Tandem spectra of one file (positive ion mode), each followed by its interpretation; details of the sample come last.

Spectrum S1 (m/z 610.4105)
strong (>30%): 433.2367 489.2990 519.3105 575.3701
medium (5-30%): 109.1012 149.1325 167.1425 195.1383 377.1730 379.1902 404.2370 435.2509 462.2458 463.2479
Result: Ion formula probably C37H56NO6+. Much of the strong signal is not assigned to this ion. Eluted at 13.9 min.

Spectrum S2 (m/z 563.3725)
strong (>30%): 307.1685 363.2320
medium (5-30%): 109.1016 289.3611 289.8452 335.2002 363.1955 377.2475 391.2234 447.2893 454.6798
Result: Formula candidates: C36H51O5+, score 0.72. Assuming C36H51O5+: main product ions: 447.2893 C30H39O3+, 377.2475 C26H33O2+, 363.2320 C25H31O2+, 363.1955 C24H27O3+, 335.2002 C23H27O2+, 307.1685 C21H23O2+, 109.1016 C8H13+. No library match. Eluted at 15.2 min.

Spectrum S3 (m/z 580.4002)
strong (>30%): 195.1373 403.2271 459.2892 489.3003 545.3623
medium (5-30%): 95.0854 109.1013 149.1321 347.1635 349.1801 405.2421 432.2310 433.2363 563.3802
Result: Precursor loses H2O + NH3 to 545.3623. Small ions: 149.1321 C11H17+, 109.1013 C8H13+, 95.0854 C7H11+. No formula scored well. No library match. Eluted at 13.9 min.

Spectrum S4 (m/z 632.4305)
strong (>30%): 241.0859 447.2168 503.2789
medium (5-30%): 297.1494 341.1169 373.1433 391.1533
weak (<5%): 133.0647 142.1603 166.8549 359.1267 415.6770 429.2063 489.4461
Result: Formula candidates: C40H58NO5+, score 0.59. Assuming C40H58NO5+: main product ions: 503.2789 C32H39O5+, 447.2168 C28H31O5+, 391.1533 C24H23O5+, 341.1169 C23H17O3+, 297.1494 C19H21O3+, 241.0859 C15H13O3+. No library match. Eluted at 14.7 min.

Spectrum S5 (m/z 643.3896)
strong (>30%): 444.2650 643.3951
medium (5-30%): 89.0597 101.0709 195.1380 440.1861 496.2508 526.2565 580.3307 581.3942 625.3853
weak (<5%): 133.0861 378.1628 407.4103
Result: Small ions: 133.0861 C6H13O3+, 101.0709 C4H9N2O+, 89.0597 C4H9O2+. No formula scored well. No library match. Eluted at 14.3 min.

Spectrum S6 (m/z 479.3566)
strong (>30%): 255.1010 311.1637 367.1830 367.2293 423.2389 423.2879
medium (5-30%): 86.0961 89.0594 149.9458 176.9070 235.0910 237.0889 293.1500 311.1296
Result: Small ions: 89.0594 C4H9O2+, 86.0961 C5H12N+. No formula scored well. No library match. Eluted at 13.5 min.

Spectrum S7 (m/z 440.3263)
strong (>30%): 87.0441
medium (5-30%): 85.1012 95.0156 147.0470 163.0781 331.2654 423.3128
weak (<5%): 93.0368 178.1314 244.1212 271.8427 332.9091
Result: Small ions: 87.0441 C4H7O2+, 85.1012 C6H13+. No formula scored well. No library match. Eluted at 14.2 min.

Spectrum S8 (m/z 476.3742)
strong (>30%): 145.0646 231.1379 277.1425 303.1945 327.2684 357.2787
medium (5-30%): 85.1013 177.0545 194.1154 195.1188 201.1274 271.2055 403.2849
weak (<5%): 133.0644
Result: Formula candidates: C29H50NO4+, score 0.86. Top candidate: [M+H]+ of C29H49NO4. Assuming C29H50NO4+: assigned ions: 403.2849 C25H39O4+, 357.2787 C24H37O2+, 327.2684 C23H35O+, 303.1945 C19H27O3+, 277.1425 C16H21O4+, 271.2055 C19H27O+, 231.1379 C15H19O2+, 201.1274 C14H17O+, 177.0545 C10H9O3+, 145.0646 C10H9O+, 85.1013 C6H13+. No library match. Eluted at 14.1 min.

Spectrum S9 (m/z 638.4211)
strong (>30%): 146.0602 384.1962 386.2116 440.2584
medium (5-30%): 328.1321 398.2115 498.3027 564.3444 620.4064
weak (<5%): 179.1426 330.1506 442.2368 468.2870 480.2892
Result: Formula candidates: C42H56NO4+, score 0.39. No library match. Eluted at 14.3 min.

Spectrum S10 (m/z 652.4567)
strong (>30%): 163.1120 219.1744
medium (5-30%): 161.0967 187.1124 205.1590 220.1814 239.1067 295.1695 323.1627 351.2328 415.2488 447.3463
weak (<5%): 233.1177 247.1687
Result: Small ions: 163.1120 C11H15O+. Formula candidates: C40H62NO6+, score 0.47. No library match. Eluted at 14.8 min.

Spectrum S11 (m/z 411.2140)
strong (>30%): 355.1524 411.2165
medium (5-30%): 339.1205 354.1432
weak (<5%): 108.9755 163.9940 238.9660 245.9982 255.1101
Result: Ion formula probably C23H32NaO5+. Confidence 0.68. Eluted at 14.5 min.
Peak formulas, by exact mass: m/z 339.1205 C18H20NaO5+; m/z 355.1524 C19H24NaO5+; m/z 411.2165 C23H32NaO5+ (precursor)

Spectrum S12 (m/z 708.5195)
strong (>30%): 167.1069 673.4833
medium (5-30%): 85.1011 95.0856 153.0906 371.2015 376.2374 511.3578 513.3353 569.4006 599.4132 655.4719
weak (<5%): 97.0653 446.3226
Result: Precursor loses H2O + NH3 to 673.4833. Small ions: 95.0856 C7H11+, 85.1011 C6H13+. No formula scored well. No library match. Eluted at 14.8 min.

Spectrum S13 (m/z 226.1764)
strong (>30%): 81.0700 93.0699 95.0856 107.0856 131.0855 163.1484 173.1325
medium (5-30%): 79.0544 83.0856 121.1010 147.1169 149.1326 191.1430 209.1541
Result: No formula scored well. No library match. Eluted at 14.6 min.

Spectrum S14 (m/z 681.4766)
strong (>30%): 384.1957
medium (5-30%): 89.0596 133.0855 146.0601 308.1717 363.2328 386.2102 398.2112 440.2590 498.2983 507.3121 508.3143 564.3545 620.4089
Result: Small ions: 89.0596 C4H9O2+. No formula scored well. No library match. Eluted at 14.3 min.

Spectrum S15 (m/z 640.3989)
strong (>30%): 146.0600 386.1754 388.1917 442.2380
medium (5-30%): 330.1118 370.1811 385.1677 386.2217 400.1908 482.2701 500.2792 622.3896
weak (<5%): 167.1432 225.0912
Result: Precursor loses H2O to 622.3896. Formula candidates: C41H54NO5+, score 0.79. Assuming C41H54NO5+: assigned ions: 622.3896 C41H52NO4+, 500.2792 C32H38NO4+, 482.2701 C32H36NO3+, 442.2380 C29H32NO3+, 400.1908 C26H26NO3+, 388.1917 C25H26NO3+, 386.1754 C25H24NO3+, 370.1811 C25H24NO2+, 330.1118 C21H16NO3+, 225.0912 C15H13O2+, 167.1432 C11H19O+, 146.0600 C9H8NO+. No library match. Eluted at 13.6 min.

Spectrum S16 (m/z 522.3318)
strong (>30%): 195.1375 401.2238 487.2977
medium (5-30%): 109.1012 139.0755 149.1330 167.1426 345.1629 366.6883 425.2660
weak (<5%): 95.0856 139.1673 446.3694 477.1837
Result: Small ions: 149.1330 C11H17+, 109.1012 C8H13+. No formula scored well. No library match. Eluted at 14.2 min.

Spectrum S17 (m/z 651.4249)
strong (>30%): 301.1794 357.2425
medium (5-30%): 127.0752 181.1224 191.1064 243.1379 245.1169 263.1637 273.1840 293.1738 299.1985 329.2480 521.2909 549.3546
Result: Formula candidates: C40H59O7+, score 0.61. Top candidate: [M+H]+ of C40H58O7. Assuming C40H59O7+: fragment formulas: 549.3546 C35H49O5+, 521.2909 C32H41O6+, 357.2425 C23H33O3+, 329.2480 C22H33O2+, 301.1794 C19H25O3+, 293.1738 C17H25O4+, 273.1840 C18H25O2+, 263.1637 C16H23O3+, 245.1169 C15H17O3+, 243.1379 C16H19O2+, 191.1064 C12H15O2+, 181.1224 C11H17O2+, 127.0752 C7H11O2+. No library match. Eluted at 14.4 min.

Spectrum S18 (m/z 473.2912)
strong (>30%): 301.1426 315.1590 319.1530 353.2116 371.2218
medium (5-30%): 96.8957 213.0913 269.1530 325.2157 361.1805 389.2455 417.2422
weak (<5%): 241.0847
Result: Formula candidates: C28H41O6+, score 0.27. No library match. Eluted at 15.0 min.

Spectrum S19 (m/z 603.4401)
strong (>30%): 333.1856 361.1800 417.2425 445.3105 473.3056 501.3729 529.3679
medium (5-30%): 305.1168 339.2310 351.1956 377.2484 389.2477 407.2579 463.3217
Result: Ion formula probably C40H59O4+. Confidence 0.76. Eluted at 15.0 min.
Peak formulas, by exact mass: m/z 305.1168 C20H17O3+; m/z 333.1856 C23H25O2+; m/z 339.2310 C23H31O2+; m/z 351.1956 C23H27O3+; m/z 361.1800 C24H25O3+; m/z 377.2484 C26H33O2+; m/z 389.2477 C27H33O2+; m/z 407.2579 C27H35O3+; m/z 417.2425 C28H33O3+; m/z 445.3105 C31H41O2+; m/z 463.3217 C31H43O3+; m/z 473.3056 C32H41O3+; m/z 501.3729 C35H49O2+; m/z 529.3679 C36H49O3+

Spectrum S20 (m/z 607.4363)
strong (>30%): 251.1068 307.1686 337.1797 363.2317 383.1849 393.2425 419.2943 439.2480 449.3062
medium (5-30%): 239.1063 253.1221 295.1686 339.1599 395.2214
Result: Formula candidates: C39H59O5+, score 0.65. Top candidate: [M+H]+ of C39H58O5. Assuming C39H59O5+: fragment formulas: 449.3062 C30H41O3+, 439.2480 C27H35O5+, 419.2943 C29H39O2+, 395.2214 C25H31O4+, 393.2425 C26H33O3+, 383.1849 C23H27O5+, 363.2317 C25H31O2+, 339.1599 C21H23O4+, 337.1797 C22H25O3+, 307.1686 C21H23O2+, 295.1686 C20H23O2+, 253.1221 C17H17O2+, 251.1068 C17H15O2+, 239.1063 C16H15O2+. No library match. Eluted at 15.1 min.

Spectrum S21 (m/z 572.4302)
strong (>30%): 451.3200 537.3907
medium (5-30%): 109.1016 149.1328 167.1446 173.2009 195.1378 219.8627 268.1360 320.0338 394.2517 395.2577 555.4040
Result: Ion formula probably C35H58NO5+. Confidence 0.78. Eluted at 14.0 min.
Peak formulas, by exact mass: m/z 109.1016 C8H13+; m/z 149.1328 C11H17+; m/z 195.1378 C12H19O2+; m/z 537.3907 C35H53O4+; m/z 555.4040 C35H55O5+

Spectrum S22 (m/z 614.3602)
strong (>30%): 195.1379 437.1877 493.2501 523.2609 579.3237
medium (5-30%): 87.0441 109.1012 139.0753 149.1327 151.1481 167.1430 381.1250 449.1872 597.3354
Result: Precursor loses NH3 to 597.3354, H2O + NH3 to 579.3237. Small ions: 151.1481 C11H19+, 149.1327 C11H17+, 109.1012 C8H13+, 87.0441 C4H7O2+. No formula scored well. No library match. Eluted at 14.3 min.

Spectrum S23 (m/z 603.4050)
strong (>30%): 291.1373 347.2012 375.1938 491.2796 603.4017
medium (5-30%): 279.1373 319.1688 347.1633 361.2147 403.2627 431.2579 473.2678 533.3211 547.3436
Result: Precursor loses C4H8 to 547.3436. Formula candidates: C39H55O5+, score 0.62. Top candidate: [M+H]+ of C39H54O5. Assuming C39H55O5+: fragment formulas: 547.3436 C35H47O5+, 491.2796 C31H39O5+, 473.2678 C31H37O4+, 431.2579 C29H35O3+, 403.2627 C28H35O2+, 375.1938 C25H27O3+, 361.2147 C25H29O2+, 347.2012 C24H27O2+, 347.1633 C23H23O3+, 319.1688 C22H23O2+, 291.1373 C20H19O2+, 279.1373 C19H19O2+. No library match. Eluted at 13.9 min.

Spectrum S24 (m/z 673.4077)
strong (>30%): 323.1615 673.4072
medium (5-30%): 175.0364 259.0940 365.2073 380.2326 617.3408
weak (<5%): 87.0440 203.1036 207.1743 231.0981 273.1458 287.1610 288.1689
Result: Formula candidates: C40H58NaO7+, score 0.12. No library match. Eluted at 14.4 min.

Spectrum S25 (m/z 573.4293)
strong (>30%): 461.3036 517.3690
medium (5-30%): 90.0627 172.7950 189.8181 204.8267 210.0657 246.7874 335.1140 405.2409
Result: Precursor loses C4H8 to 517.3690. Formula candidates: C39H57O3+, score 0.41. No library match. Eluted at 15.2 min.

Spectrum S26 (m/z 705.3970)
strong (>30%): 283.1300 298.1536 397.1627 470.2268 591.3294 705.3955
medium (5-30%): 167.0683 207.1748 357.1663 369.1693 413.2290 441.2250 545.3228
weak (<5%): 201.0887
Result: Formula candidates: C44H51F2N4O2+, score 0.73; C40H58NaO9+, score 0.26. Top candidate: [M+H]+ of C44H50F2N4O2. Assuming C44H51F2N4O2+: fragment formulas: 591.3294 C38H41F2N4+, 369.1693 C23H21N4O+, 298.1536 C17H20N3O2+, 283.1300 C19H17F2+. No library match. Eluted at 13.9 min.

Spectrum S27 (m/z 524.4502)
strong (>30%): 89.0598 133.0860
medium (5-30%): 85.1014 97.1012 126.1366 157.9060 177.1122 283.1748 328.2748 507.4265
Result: Tentatively CCCCCCCCCCCCCCCCOCCOCCOCCOCCOCCOCCO or a related isomer (C28H58O7, [M+NH4]+). Confidence 0.55. Eluted at 15.0 min.
Peak formulas, by exact mass: m/z 85.1014 C6H13+; m/z 97.1012 C7H13+; m/z 283.1748 C12H27O7+; m/z 507.4265 C28H59O7+
Ranked candidates for C28H58O7 [M+NH4]+: CCCCCCCCCCCCCCCCOCCOCCOCCOCCOCCOCCO: 55%; none of these: 45%

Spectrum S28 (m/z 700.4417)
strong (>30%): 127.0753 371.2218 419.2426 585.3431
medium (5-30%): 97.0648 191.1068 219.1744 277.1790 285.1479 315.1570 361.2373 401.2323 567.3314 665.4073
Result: Ion formula probably C40H62NO9+. Confidence 0.61. Eluted at 13.5 min.
Peak formulas, by exact mass: m/z 97.0648 C6H9O+; m/z 127.0753 C7H11O2+; m/z 191.1068 C12H15O2+; m/z 219.1744 C15H23O+; m/z 277.1790 C17H25O3+; m/z 285.1479 C18H21O3+; m/z 361.2373 C22H33O4+; m/z 371.2218 C23H31O4+; m/z 401.2323 C24H33O5+; m/z 419.2426 C24H35O6+; m/z 567.3314 C34H47O7+; m/z 585.3431 C34H49O8+; m/z 665.4073 C40H57O8+

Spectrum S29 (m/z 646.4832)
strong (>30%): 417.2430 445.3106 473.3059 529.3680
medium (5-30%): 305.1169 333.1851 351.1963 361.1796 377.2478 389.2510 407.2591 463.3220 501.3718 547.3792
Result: Formula candidates: C42H64NO4+, score 0.59. Assuming C42H64NO4+: fragments: 547.3792 C36H51O4+, 529.3680 C36H49O3+, 501.3718 C35H49O2+, 473.3059 C32H41O3+, 463.3220 C31H43O3+, 445.3106 C31H41O2+, 417.2430 C28H33O3+, 407.2591 C27H35O3+, 377.2478 C26H33O2+, 361.1796 C24H25O3+, 351.1963 C23H27O3+, 333.1851 C23H25O2+, 305.1169 C20H17O3+. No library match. Eluted at 15.0 min.
